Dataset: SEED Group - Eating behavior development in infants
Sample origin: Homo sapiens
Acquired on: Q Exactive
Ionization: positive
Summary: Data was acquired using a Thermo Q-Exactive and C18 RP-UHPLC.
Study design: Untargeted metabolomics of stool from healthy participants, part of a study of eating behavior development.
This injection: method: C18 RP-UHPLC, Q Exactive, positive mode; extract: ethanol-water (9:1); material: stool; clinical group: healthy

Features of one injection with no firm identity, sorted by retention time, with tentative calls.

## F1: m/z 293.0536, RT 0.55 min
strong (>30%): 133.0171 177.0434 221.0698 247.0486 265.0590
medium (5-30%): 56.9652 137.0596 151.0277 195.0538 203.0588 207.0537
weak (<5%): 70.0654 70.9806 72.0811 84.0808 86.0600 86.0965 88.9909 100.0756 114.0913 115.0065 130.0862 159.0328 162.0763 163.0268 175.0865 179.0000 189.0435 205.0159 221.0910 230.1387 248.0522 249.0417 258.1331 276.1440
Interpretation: Probably not a sample metabolite as such: calcium adduct ion, CaC9H17O8+. Confidence 0.74.

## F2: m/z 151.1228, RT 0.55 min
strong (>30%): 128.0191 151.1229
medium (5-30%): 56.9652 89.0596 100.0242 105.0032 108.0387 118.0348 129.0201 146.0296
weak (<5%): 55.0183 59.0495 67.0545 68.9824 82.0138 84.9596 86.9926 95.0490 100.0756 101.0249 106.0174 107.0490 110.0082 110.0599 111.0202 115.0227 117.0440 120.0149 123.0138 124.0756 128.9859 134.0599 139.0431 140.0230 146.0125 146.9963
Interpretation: Best ion formula, uncertain: C9H15N2+. A better scan would help confirm this.

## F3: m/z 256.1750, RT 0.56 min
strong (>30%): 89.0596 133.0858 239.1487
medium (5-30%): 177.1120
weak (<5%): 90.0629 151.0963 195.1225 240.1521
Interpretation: Likely pentaethylene glycol, OCCOCCOCCOCCOCCO or a close isomer (C10H22O6, [M+NH4]+). Confidence 0.75.
Peak assignments: 89.0596 = C4H9O2+; 151.0963 = C6H15O4+; 177.1120 = C8H17O4+ (loss of C2H9NO2); 239.1487 = C10H23O6+ (loss of NH3)
Ranked candidates for C10H22O6 [M+NH4]+: pentaethylene glycol, OCCOCCOCCOCCOCCO, p=46%; not listed, p=54%

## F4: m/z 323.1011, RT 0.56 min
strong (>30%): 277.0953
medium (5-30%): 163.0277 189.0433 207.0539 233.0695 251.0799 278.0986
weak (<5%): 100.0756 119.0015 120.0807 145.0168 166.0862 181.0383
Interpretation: Likely metal adduct ion. Confidence 0.51.

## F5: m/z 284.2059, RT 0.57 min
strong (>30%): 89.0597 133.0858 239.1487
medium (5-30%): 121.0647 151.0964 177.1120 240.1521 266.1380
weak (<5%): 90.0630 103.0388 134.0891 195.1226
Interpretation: C12H30NO6+; most likely C12H26O6 as [M+NH4]+. No structure assigned. Class: Organooxygen compounds. A better scan would help confirm this. Confidence 0.84.
Peak assignments: 89.0597 = C4H9O2+; 103.0388 = C4H7O3+; 121.0647 = C8H9O+; 151.0964 = C6H15O4+; 195.1226 = C8H19O5+ (loss of C4H11NO); 239.1487 = C10H23O6+ (loss of C2H7N)
Ranked candidates for C12H26O6 [M+NH4]+: 3,6,9,12,15-Pentaoxaheptadecan-1-ol, CCOCCOCCOCCOCCOCCO, p=44%; not listed, p=56%

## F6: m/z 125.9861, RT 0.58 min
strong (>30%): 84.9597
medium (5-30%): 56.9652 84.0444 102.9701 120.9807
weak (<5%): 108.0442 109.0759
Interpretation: Probably not a sample metabolite as such: calcium adduct ion, CaC3H4NO2+. Confidence 0.65.

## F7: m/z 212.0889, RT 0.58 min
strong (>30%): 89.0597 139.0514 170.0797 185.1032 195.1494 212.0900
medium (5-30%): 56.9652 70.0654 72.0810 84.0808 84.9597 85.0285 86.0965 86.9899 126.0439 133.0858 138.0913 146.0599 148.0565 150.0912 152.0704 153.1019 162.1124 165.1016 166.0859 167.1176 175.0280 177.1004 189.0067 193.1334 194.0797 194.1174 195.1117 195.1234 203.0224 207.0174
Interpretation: Best ion formula, uncertain: C8H15NNaO4+. A better scan would help confirm this. Some main peaks are unassigned, so the spectrum may be mixed.

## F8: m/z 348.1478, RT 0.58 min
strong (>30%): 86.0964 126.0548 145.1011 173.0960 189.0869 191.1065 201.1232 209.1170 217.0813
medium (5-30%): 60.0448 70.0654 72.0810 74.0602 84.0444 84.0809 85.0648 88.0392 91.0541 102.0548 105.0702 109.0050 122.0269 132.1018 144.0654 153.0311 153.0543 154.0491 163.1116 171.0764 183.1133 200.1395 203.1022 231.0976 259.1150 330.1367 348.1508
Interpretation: Losses from the precursor: H2O to 330.1367. By mass alone: 163.1116 C11H15O+, 145.1011 C11H13+, 144.0654 C6H10NO3+, 132.1018 C6H14NO2+, 126.0548 C6H8NO2+, 105.0702 C8H9+, 102.0548 C4H8NO2+, 91.0541 C7H7+, 88.0392 C3H6NO2+, 86.0964 C5H12N+, 85.0648 C5H9O+, 84.0809 C5H10N+, 84.0444 C4H6NO+, 74.0602 C3H8NO+, 72.0810 C4H10N+, 70.0654 C4H8N+, 60.0448 C2H6NO+. Often a marker: 91.0541 (benzyl or tropylium), 86.0964 (leucine or isoleucine immonium), 84.0809 (lysine or pipecolate immonium); isomers are possible.

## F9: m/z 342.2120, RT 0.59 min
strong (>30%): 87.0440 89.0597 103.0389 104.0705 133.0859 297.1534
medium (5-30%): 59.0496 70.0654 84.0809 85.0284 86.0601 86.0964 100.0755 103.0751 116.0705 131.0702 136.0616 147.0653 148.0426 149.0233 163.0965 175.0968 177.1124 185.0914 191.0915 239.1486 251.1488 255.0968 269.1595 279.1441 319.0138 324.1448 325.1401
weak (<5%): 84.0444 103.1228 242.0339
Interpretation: Best ion formula, uncertain: C14H32NO8+. A better scan would help confirm this. Confidence 0.72.
Peak assignments: 59.0496 = C3H7O+; 85.0284 = C4H5O2+; 87.0440 = C4H7O2+; 89.0597 = C4H9O2+; 103.0389 = C4H7O3+; 103.0751 = C5H11O2+; 131.0702 = C6H11O3+; 147.0653 = C6H11O4+; 149.0233 = C8H5O3+; 163.0965 = C7H15O4+; 175.0968 = C8H15O4+; 177.1124 = C8H17O4+; 239.1486 = C10H23O6+; 251.1488 = C11H23O6+ (loss of C3H9NO2); 269.1595 = C11H25O7+ (loss of C3H7NO); 279.1441 = C12H23O7+ (loss of C2H9NO); 297.1534 = C12H25O8+ (loss of C2H7N)

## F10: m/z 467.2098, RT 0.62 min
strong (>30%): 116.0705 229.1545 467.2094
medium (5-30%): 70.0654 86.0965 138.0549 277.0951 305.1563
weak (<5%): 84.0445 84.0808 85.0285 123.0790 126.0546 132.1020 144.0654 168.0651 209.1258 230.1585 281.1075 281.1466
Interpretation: Losses from the precursor: C6H10O5 to 305.1563. By mass alone: 138.0549 C7H8NO2+, 116.0705 C5H10NO2+, 86.0965 C5H12N+, 70.0654 C4H8N+. Often a marker: 86.0965 (leucine or isoleucine immonium), 70.0654 (proline immonium); isomers are possible.

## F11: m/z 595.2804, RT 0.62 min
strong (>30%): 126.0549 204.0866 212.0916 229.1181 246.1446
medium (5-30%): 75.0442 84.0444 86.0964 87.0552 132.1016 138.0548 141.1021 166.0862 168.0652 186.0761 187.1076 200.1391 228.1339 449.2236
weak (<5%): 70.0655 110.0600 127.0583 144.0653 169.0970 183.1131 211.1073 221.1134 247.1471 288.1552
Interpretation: C24H43N4O13+; most likely C24H42N4O13 as [M+H]+. No structure assigned. Confidence 0.87.
Peak assignments: 75.0442 = C3H7O2+; 84.0444 = C4H6NO+; 86.0964 = C5H12N+; 87.0552 = C3H7N2O+; 126.0549 = C6H8NO2+; 132.1016 = C6H14NO2+; 138.0548 = C7H8NO2+; 141.1021 = C7H13N2O+; 166.0862 = C9H12NO2+; 168.0652 = C8H10NO3+; 186.0761 = C8H12NO4+; 187.1076 = C8H15N2O3+; 200.1391 = C9H18N3O2+; 204.0866 = C8H14NO5+; 212.0916 = C10H14NO4+; 228.1339 = C10H18N3O3+; 229.1181 = C10H17N2O4+; 246.1446 = C10H20N3O4+; 449.2236 = C18H33N4O9+

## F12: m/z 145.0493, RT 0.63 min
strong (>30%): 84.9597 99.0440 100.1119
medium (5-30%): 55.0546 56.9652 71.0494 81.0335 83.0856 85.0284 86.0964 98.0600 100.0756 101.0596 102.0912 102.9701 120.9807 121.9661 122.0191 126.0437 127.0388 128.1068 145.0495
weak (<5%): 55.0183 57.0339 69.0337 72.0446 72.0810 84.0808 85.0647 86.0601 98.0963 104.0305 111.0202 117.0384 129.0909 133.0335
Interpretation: Losses from the precursor: H2O to 127.0388, CH2O2 to 99.0440, C2H2O3 to 71.0494. By mass alone: 127.0388 C6H7O3+, 101.0596 C5H9O2+, 99.0440 C5H7O2+, 85.0284 C4H5O2+, 81.0335 C5H5O+, 71.0494 C4H7O+, 55.0546 C4H7+.

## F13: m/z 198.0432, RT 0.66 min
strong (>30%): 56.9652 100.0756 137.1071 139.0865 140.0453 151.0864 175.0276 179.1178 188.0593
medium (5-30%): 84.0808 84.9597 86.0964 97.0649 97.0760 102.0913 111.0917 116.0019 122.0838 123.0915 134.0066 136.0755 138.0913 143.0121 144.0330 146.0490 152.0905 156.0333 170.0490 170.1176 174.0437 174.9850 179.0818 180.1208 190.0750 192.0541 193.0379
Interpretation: Probably not a sample metabolite as such: calcium adduct ion, CaC7H12NO3+. A better scan would help confirm this. Confidence 0.79.

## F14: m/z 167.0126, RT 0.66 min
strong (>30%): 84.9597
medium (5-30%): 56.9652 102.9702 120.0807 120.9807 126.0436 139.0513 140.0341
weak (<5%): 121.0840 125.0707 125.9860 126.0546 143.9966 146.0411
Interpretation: Probably not a sample metabolite as such: calcium adduct ion, CaC5H7N2O2+. Confidence 0.86.

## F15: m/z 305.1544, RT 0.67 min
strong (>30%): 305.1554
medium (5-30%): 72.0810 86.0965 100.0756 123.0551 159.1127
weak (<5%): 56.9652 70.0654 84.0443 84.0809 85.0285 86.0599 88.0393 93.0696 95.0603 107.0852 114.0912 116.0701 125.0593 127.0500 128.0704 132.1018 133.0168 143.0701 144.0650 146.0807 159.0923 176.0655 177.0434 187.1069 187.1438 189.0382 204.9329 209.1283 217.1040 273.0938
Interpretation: By mass alone: 159.1127 C7H15N2O2+, 159.0923 C10H11N2+, 146.0807 C6H12NO3+, 144.0650 C6H10NO3+, 143.0701 C7H11O3+, 132.1018 C6H14NO2+, 128.0704 C6H10NO2+, 127.0500 C5H7N2O2+, 116.0701 C5H10NO2+, 114.0912 C6H12NO+, 107.0852 C8H11+, 100.0756 C5H10NO+, 95.0603 C5H7N2+, 93.0696 C7H9+, 88.0393 C3H6NO2+, 86.0965 C5H12N+, 86.0599 C4H8NO+, 85.0285 C4H5O2+, 84.0809 C5H10N+, 84.0443 C4H6NO+, 72.0810 C4H10N+, 70.0654 C4H8N+. Often a marker: 159.0923 (tryptophan immonium), 86.0965 (leucine or isoleucine immonium), 84.0809 (lysine or pipecolate immonium); isomers are possible.

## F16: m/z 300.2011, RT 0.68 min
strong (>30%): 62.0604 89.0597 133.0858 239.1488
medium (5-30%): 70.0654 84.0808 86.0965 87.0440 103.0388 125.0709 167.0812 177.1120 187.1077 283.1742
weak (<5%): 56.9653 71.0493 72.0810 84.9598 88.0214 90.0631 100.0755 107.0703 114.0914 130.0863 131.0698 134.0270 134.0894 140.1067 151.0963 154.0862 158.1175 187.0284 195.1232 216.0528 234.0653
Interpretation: Best ion formula, uncertain: C12H30NO7+. Confidence 0.88.
Peak assignments: 87.0440 = C4H7O2+; 89.0597 = C4H9O2+; 103.0388 = C4H7O3+; 239.1488 = C10H23O6+ (loss of C2H7NO); 283.1742 = C12H27O7+ (loss of NH3)
